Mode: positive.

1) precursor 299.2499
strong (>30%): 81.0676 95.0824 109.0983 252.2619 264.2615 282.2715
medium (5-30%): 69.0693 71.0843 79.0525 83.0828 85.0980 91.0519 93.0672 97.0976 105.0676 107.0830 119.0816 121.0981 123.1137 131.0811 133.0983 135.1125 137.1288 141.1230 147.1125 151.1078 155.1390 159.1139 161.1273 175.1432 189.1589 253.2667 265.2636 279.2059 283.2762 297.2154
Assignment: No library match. Formula: undetermined. Low-mass fragments fit 71.0843 C5H11+, 69.0693 C5H9+. Retention time: 6.0 min.

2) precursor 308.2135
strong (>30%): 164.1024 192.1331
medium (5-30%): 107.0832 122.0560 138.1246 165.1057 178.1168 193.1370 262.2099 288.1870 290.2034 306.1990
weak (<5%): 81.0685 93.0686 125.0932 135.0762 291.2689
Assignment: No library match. Tentative formulas, best first: C13H31N3O3P+, score 0.08. Neutral losses: H2O to 290.2034. Retention time: 6.3 min.

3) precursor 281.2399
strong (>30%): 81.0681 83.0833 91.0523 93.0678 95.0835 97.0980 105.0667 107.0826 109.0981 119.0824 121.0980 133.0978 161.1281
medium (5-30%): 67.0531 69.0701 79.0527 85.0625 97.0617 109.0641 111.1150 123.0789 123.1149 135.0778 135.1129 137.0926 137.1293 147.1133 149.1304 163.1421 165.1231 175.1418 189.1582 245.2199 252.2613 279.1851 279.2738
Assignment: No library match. Formula: undetermined. Neutral losses: 2 H2O to 245.2199. Low-mass fragments fit 163.1421 C7H19N2O2+, 69.0701 C5H9+. Retention time: 6.0 min.

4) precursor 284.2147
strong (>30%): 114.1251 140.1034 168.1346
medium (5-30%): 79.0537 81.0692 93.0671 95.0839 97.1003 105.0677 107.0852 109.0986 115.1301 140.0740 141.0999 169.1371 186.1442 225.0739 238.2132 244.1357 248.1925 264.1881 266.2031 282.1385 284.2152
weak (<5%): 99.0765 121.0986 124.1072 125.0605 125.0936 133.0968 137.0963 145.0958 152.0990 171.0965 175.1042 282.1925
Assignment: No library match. Formula: undetermined. Neutral losses: H2O to 266.2031. Low-mass fragments fit 97.1003 C7H13+. Retention time: 5.7 min.

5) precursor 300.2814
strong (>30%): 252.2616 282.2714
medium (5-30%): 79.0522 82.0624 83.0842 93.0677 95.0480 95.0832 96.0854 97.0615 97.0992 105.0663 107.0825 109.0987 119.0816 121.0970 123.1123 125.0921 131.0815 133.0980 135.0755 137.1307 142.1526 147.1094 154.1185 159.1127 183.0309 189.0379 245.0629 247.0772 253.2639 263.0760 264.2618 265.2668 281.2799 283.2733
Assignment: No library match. Formula: undetermined. Neutral losses: H2O to 282.2714. Low-mass fragments fit 97.0992 C7H13+, 83.0842 C6H11+. Retention time: 6.1 min.

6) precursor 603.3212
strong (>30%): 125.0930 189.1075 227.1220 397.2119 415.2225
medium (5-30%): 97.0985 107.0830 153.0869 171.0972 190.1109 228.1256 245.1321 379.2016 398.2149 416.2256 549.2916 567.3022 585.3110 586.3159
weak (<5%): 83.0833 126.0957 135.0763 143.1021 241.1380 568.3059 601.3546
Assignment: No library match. Formula: undetermined. Neutral losses: H2O to 585.3110, 2 H2O to 567.3022. Retention time: 5.8 min.

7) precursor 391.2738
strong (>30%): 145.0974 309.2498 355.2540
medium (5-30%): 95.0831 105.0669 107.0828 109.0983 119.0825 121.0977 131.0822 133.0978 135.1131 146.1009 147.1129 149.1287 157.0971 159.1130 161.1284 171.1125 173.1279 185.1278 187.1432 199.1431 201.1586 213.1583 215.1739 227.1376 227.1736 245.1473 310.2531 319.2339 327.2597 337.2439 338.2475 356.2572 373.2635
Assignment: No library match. Formula: undetermined. Neutral losses: 2 H2O to 355.2540, 3 H2O to 337.2439. Retention time: 5.6 min.

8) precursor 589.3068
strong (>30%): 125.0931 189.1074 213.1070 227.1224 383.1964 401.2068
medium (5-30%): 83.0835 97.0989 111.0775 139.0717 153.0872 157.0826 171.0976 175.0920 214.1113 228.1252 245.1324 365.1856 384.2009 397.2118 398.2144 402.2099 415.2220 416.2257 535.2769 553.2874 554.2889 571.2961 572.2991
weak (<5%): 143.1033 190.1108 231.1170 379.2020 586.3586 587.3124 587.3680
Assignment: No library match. Formula: undetermined. Neutral losses: H2O to 571.2961, 2 H2O to 553.2874, 3 H2O to 535.2769. Low-mass fragments fit 83.0835 C6H11+. Retention time: 5.6 min.

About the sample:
Source: Homo sapiens
Mass spectrometer: impact
Study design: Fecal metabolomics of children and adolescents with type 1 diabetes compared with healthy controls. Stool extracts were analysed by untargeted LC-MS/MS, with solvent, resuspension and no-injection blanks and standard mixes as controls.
Material: feces
Method: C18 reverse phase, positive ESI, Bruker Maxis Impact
Extract: methanol-water (1:1)
Clinical group: healthy
Data set: SEED Grants - - Fecal
Keywords: GNPS, SEED Grants, Metabolomics, Fecal
